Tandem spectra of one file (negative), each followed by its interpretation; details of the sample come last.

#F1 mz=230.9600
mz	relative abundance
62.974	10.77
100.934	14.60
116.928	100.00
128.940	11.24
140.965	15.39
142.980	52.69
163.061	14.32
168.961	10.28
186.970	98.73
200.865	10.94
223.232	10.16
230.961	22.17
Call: Likely inorganic or metal-containing ion. Confidence 0.65.

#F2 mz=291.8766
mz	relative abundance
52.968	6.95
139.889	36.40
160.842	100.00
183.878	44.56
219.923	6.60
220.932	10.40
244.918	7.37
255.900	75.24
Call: Likely inorganic or metal-containing ion. Confidence 0.80.

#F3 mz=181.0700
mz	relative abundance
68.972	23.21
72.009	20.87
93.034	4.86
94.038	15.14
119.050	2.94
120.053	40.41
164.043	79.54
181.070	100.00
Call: Neutral losses: NH3 to 164.043.
